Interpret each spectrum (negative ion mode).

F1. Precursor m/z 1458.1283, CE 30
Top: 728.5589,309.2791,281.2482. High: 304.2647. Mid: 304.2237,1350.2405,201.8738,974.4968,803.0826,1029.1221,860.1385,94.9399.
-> Tentative composition C82H159N2O14P2-. Another ion of the same compound would help confirm this. It comes off at 6.4 min.

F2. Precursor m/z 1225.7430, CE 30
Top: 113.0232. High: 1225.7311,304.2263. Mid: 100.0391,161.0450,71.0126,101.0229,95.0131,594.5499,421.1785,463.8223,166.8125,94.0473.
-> Likely formula C60H110N2O23 ([M-H]-, ion C60H109N2O23-). It comes off at 4.3 min.

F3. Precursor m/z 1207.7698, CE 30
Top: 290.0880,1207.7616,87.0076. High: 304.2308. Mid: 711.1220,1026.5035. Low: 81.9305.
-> Tentative composition C61H111N2O21-. A better scan would help confirm this. It comes off at 4.7 min.

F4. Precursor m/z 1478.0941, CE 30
Top: 281.2479 [C18H33O2-],304.2339. High: 712.6260. Mid: 303.2312,1390.5007,106.9395,1011.7017,348.8925,726.5569.
-> Tentative composition C84H155N2O14P2-. It comes off at 5.8 min.

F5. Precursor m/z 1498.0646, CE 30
Top: 303.2330 [C20H31O2-]. High: 748.5284. Mid: 462.2989 [C23H45NO6P-]. Low: 259.2434 [C19H31-],444.2903,304.2305,304.2705,205.1960,303.2721,329.2495,712.8436,78.9578,140.0121,1463.2329.
-> Tentative composition C86H151N2O14P2-. Another ion of the same compound would help confirm this. Estimated probability 0.83. It comes off at 5.3 min.

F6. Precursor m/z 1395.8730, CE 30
Top: 304.2520 [C19H32N2O-•]. High: 712.8793. Mid: 1220.2333,1144.8158,133.1163,712.7363.
-> Tentative composition C70H127N2O25-. Another ion of the same compound would help confirm this. Estimated probability 0.73. It comes off at 6.2 min.

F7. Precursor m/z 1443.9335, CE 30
Top: 279.2332 [C18H31O2-],304.2534. Mid: 253.2179 [C16H29O2-],97.1184,146.1854,97.9235.
-> Tentative composition C79H138NaO17P2-. Another ion of the same compound would help confirm this. Estimated probability 0.79. It comes off at 8.1 min.

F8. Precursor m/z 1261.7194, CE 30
Top: 304.2394 [C20H32O2-•]. Mid: 714.3873,532.7298,101.9316.
-> [M+Cl]- of C60H110N2O23; a weak lead is GA1 d18:1/16:0, CCCCCCCCCCCCCC=CC(O)C(COC1OC(CO)C(OC2OC(CO)C(OC3OC(CO)C(O)C(OC4OC(CO)C(O)C(O)C4O)C3NC(C)=O)C(O)C2O)C(O)C1O)NC(=O)CCCCCCCCCCCCCCC or something close to it. Another ion of the same compound would help confirm this. Estimated probability 0.52. It comes off at 4.4 min.

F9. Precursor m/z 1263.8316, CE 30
Top: 290.0884 [C11H16NO8-]. High: 87.0076,1263.8185 [precursor],304.2475. Low: 711.3399,225.1599 [C12H21N2O2-],945.5172,138.0552 [C7H8NO2-],474.3899,179.8803,359.4001,87.9951.
-> Tentative composition C65H119N2O21-. Estimated probability 0.71. It comes off at 5.8 min.
Possible structures for C65H120N2O21 [M-H]- (probability): 0.07 GM3 d18:1/24:0, CCCCCCCCCCCCCC=CC(O)C(COC1OC(CO)C(OC2OC(CO)C(O)C(OC3(C(=O)O)CC(O)C(NC(C)=O)C(C(O)C(O)CO)O3)C2O)C(O)C1O)NC(=O)CCCCCCCCCCCCCCCCCCCCCCC | 0.05 GM3 d20:1/22:0, CCCCCCCCCCCCCCCC=CC(O)C(COC1OC(CO)C(OC2OC(CO)C(O)C(OC3(C(=O)O)CC(O)C(NC(C)=O)C(C(O)C(O)CO)O3)C2O)C(O)C1O)NC(=O)CCCCCCCCCCCCCCCCCCCCC | 0.88 something else

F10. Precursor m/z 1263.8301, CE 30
Top: 304.2627,290.0879 [C11H16NO8-],304.2272 [C19H30NO2-],87.0080 [C3H3O3-]. High: 711.3563,1263.8296 [precursor],478.8548,434.5331,481.2318 [C24H35NO9-•],656.1521,85.9163.
-> Tentative composition C65H119N2O21-. Estimated probability 0.69. It comes off at 5.8 min.
Possible structures for C65H120N2O21 [M-H]- (probability): 0.28 GM3 d18:1/24:0, CCCCCCCCCCCCCC=CC(O)C(COC1OC(CO)C(OC2OC(CO)C(O)C(OC3(C(=O)O)CC(O)C(NC(C)=O)C(C(O)C(O)CO)O3)C2O)C(O)C1O)NC(=O)CCCCCCCCCCCCCCCCCCCCCCC | 0.17 GM3 d20:1/22:0, CCCCCCCCCCCCCCCC=CC(O)C(COC1OC(CO)C(OC2OC(CO)C(O)C(OC3(C(=O)O)CC(O)C(NC(C)=O)C(C(O)C(O)CO)O3)C2O)C(O)C1O)NC(=O)CCCCCCCCCCCCCCCCCCCCC | 0.07 GM3 d18:0/24:1, CCCCCCCCC=CCCCCCCCCCCCCCC(=O)NC(COC1OC(CO)C(OC2OC(CO)C(O)C(OC3(C(=O)O)CC(O)C(NC(C)=O)C(C(O)C(O)CO)O3)C2O)C(O)C1O)C(O)CCCCCCCCCCCCCCC | 0.05 GM3 d20:0/22:1, CCCCCCCCC=CCCCCCCCCCCCC(=O)NC(COC1OC(CO)C(OC2OC(CO)C(O)C(OC3(C(=O)O)CC(O)C(NC(C)=O)C(C(O)C(O)CO)O3)C2O)C(O)C1O)C(O)CCCCCCCCCCCCCCCCC | 0.43 something else

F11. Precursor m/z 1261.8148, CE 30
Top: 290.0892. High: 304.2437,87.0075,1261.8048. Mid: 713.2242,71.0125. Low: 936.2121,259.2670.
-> Tentative composition C65H117N2O21-. A better scan would help confirm this. It comes off at 5.3 min.

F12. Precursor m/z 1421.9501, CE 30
Top: 279.2329 [C18H31O2-]. High: 152.9949 [C3H6O5P-],253.2174 [C16H29O2-],78.9577. Mid: 669.4512,695.4658,1421.9487 [precursor],415.2258. Low: 389.2096 [C19H34O6P-],433.2367,304.2394,96.9686,279.2684,407.2234.
-> Likely formula C79H140O17P2 ([M-H]-, ion C79H139O17P2-). Estimated probability 0.73. It comes off at 8.1 min.

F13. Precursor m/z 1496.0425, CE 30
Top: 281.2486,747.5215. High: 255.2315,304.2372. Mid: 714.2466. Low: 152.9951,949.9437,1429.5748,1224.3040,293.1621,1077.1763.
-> Tentative composition C80H153O20P2-. Another ion of the same compound would help confirm this. It comes off at 4.5 min.

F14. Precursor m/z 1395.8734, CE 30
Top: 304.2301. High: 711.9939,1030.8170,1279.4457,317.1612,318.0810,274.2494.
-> Tentative composition C70H127N2O25-. Another ion of the same compound would help confirm this. It comes off at 6.2 min.

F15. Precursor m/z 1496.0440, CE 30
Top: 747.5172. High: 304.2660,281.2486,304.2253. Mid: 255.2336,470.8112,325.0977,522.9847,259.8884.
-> Ion formula C80H153O20P2-; adduct and structure open. Another ion of the same compound would help confirm this. Much of the strong signal is not assigned to this ion. It comes off at 4.5 min.

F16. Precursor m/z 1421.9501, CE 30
Top: 279.2333 [C18H31O2-]. High: 253.2169 [C16H29O2-]. Mid: 152.9949 [C3H6O5P-],78.9578,695.4660,415.2262,669.4490. Low: 304.2320,304.2709,712.7697,433.2360,673.3506,198.7821,210.9998.
-> Likely formula C79H140O17P2 ([M-H]-, ion C79H139O17P2-). Estimated probability 0.72. It comes off at 8.0 min.

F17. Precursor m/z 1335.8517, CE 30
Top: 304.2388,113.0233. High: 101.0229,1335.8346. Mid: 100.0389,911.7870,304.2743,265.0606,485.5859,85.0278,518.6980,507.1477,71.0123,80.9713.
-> Likely formula C68H124N2O23 ([M-H]-, ion C68H123N2O23-). It comes off at 6.2 min.

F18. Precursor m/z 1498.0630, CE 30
Top: 748.5295,304.2419,329.2496,303.2329 [C20H31O2-]. Mid: 1246.2386,711.3138,260.7754,210.0110,271.1570,149.0315,118.1605.
-> Ion formula C86H151N2O14P2-; adduct and structure open. Another ion of the same compound would help confirm this. Estimated probability 0.93. It comes off at 5.2 min.

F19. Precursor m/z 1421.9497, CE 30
Top: 279.2330 [C18H31O2-]. High: 253.2173 [C16H29O2-],152.9949 [C3H6O5P-],78.9578. Mid: 415.2263. Low: 695.4677,669.4506,1421.9554 [precursor],389.2097 [C19H34O6P-],433.2359 [C21H38O7P-],96.9683,304.2515,407.2196.
-> Likely formula C79H140O17P2 ([M-H]-, ion C79H139O17P2-). Class: Glycerophospholipids. Estimated probability 0.73. It comes off at 8.1 min.

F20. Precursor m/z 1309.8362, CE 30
Top: 113.0235 [C5H5O3-],1309.8285 [precursor]. High: 281.2486 [C18H33O2-],744.5599. Mid: 711.3550,304.2287 [C19H30NO2-],161.0451 [C6H9O5-],89.0230,85.0283,119.0341 [C4H7O4-],100.0394 [C4H6NO2-],437.2836 [C32H37O-],378.9529,915.2854.
-> Likely formula C66H122N2O23 ([M-H]-, ion C66H121N2O23-). Estimated probability 0.74. It comes off at 6.2 min.
Possible structures (probability): 0.13 GM3 d18:1/24:0, CCCCCCCCCCCCCC=CC(O)C(COC1OC(CO)C(OC2OC(CO)C(O)C(OC3(C(=O)O)CC(O)C(NC(C)=O)C(C(O)C(O)CO)O3)C2O)C(O)C1O)NC(=O)CCCCCCCCCCCCCCCCCCCCCCC as [M+HCOO]- | 0.08 GA1 d20:1/20:0, CCCCCCCCCCCCCCCC=CC(O)C(COC1OC(CO)C(OC2OC(CO)C(OC3OC(CO)C(O)C(OC4OC(CO)C(O)C(O)C4O)C3NC(C)=O)C(O)C2O)C(O)C1O)NC(=O)CCCCCCCCCCCCCCCCCCC as [M-H]- | 0.06 GA1 d18:1/22:0, CCCCCCCCCCCCCC=CC(O)C(COC1OC(CO)C(OC2OC(CO)C(OC3OC(CO)C(O)C(OC4OC(CO)C(O)C(O)C4O)C3NC(C)=O)C(O)C2O)C(O)C1O)NC(=O)CCCCCCCCCCCCCCCCCCCCC as [M-H]- | 0.06 GA1 d18:0/30:5, CCCCCCCCC=CCCCCCCCCCCCC(=O)NC(COC1OC(CO)C(OC2OC(CO)C(OC3OC(CO)C(O)C(OC4OC(CO)C(O)C(O)C4O)C3NC(C)=O)C(O)C2O)C(O)C1O)C(O)CCCCCCCCCCCCCCC as [M-H]- | 0.05 GA1 d20:0/20:1, CCCCCCCCC=CCCCCCCCCCC(=O)NC(COC1OC(CO)C(OC2OC(CO)C(OC3OC(CO)C(O)C(OC4OC(CO)C(O)C(O)C4O)C3NC(C)=O)C(O)C2O)C(O)C1O)C(O)CCCCCCCCCCCCCCCCC as [M-H]- | 0.62 something else

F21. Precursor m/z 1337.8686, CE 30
Top: 304.2482 [C16H34NO4-],113.0235 [C5H5O3-],1337.8676 [precursor]. Mid: 101.0233,161.0452 [C6H9O5-],1111.8027,711.4405,711.6342,636.0992,578.0480,957.5719,751.0036.
-> Tentative composition C68H125N2O23-. Estimated probability 0.69. It comes off at 6.8 min.
Possible structures (probability): 0.22 Gb4Cer d18:1/24:0, CCCCCCCCCCCCCC=CC(O)C(COC1OC(CO)C(OC2OC(CO)C(OC3OC(CO)C(O)C(OC4OC(CO)C(O)C(O)C4NC(C)=O)C3O)C(O)C2O)C(O)C1O)NC(=O)CCCCCCCCCCCCCCCCCCCCCCC as [M-H]- | 0.06 GA1 d20:1/22:0, CCCCCCCCCCCCCCCC=CC(O)C(COC1OC(CO)C(OC2OC(CO)C(OC3OC(CO)C(O)C(OC4OC(CO)C(O)C(O)C4O)C3NC(C)=O)C(O)C2O)C(O)C1O)NC(=O)CCCCCCCCCCCCCCCCCCCCC as [M-H]- | 0.05 GA1 d18:1/24:0, CCCCCCCCCCCCCC=CC(O)C(COC1OC(CO)C(OC2OC(CO)C(OC3OC(CO)C(O)C(OC4OC(CO)C(O)C(O)C4O)C3NC(C)=O)C(O)C2O)C(O)C1O)NC(=O)CCCCCCCCCCCCCCCCCCCCCCC as [M-H]- | 0.05 iGb4Cer d18:1/24:0, CCCCCCCCCCCCCC=CC(O)C(COC1OC(CO)C(OC2OC(CO)C(O)C(OC3OC(CO)C(O)C(OC4OC(CO)C(O)C(O)C4NC(C)=O)C3O)C2O)C(O)C1O)NC(=O)CCCCCCCCCCCCCCCCCCCCCCC as [M-H]- | 0.04 GM3 d18:1/26:0, CCCCCCCCCCCCCC=CC(O)C(COC1OC(CO)C(OC2OC(CO)C(O)C(OC3(C(=O)O)CC(O)C(NC(C)=O)C(C(O)C(O)CO)O3)C2O)C(O)C1O)NC(=O)CCCCCCCCCCCCCCCCCCCCCCCCC as [M+HCOO]- | 0.58 something else

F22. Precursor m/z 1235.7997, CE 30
Top: 290.0876 [C11H16NO8-],1235.7833,87.0075. High: 304.2630 [C20H34NO-]. Mid: 80.0427,1116.3702,231.9174,337.9528,236.0128,125.8996.
-> Tentative composition C63H115N2O21-. Class: Sphingolipids. Estimated probability 0.71. It comes off at 5.2 min.

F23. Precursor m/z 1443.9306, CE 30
Top: 279.2328 [C18H31O2-]. High: 253.2171 [C16H29O2-]. Mid: 152.9951,1443.9382 [precursor],78.9579. Low: 827.4233,415.2255,304.2576,853.4391,389.2085,254.9443,214.9499.
-> Tentative composition C79H138NaO17P2-. Class: Glycerophospholipids. Another ion of the same compound would help confirm this. Estimated probability 0.79. It comes off at 8.1 min.

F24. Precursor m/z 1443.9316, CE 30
Top: 279.2327 [C18H31O2-]. High: 253.2171 [C16H29O2-]. Mid: 152.9947,304.2520,1443.9135,78.9579. Low: 415.2278 [C28H31O3-],254.9440 [C3H6NaO8P2-],853.4517,295.3401,307.2084,89.9186.
-> Tentative composition C79H138NaO17P2-. Another ion of the same compound would help confirm this. Estimated probability 0.79. It comes off at 8.0 min.

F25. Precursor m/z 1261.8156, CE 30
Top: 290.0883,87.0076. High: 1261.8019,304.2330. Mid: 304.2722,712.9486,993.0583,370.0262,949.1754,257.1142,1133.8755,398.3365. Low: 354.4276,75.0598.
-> Likely formula C65H118N2O21 ([M-H]-, ion C65H117N2O21-). It comes off at 5.2 min.

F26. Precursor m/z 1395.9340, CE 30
Top: 279.2326 [C18H31O2-]. High: 253.2169 [C16H29O2-],152.9948 [C3H6O5P-],78.9578. Mid: 415.2253 [C21H36O6P-],669.4467,1395.9165,304.2382,227.2013 [C14H27O2-]. Low: 695.4601,389.2118 [C26H29O3-],643.4330,433.2363,1150.8966.
-> Tentative composition C77H137O17P2-. Estimated probability 0.53. It comes off at 8.0 min.

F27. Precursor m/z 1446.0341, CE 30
Top: 303.2328 [C20H31O2-]. High: 722.5104. Mid: 304.2520 [C19H32N2O-•],436.2835. Low: 771.9034,136.9266,140.0107,712.5647,530.9506,90.9353,171.0100 [C2H9N2O3P2-],349.4097.
-> Probably PE O-36:5, C41H74NO7P, as [2M-H]-. Another ion of the same compound would help confirm this. Estimated probability 0.82. It comes off at 5.2 min.

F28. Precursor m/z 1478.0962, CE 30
Top: 281.2487 [C18H33O2-]. High: 303.2327 [C20H31O2-],304.2516 [C19H32N2O-•],750.5417. Mid: 726.5435. Low: 672.1410,132.9055,342.4163,474.4130,244.0856.
-> Tentative composition C84H155N2O14P2-. Another ion of the same compound would help confirm this. Estimated probability 0.82. It comes off at 5.9 min.

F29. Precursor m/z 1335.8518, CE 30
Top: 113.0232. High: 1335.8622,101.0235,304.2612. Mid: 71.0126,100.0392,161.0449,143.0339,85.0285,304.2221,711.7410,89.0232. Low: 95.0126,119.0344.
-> Likely formula C68H124N2O23 ([M-H]-, ion C68H123N2O23-). It comes off at 6.2 min.

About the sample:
Species: Homo sapiens
Acquired on: Thermo Q Exactive HF hybrid Orbitrap
Study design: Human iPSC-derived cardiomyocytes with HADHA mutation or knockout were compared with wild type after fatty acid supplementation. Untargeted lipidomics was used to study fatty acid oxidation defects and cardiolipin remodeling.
Sample: genotype: HADHA mutant; method: reversed phase C18, negative mode; mass range: highmz; time: 6 days; treatment: fatty acid supplementation; material: iPSC-derived cardiomyocytes
Project: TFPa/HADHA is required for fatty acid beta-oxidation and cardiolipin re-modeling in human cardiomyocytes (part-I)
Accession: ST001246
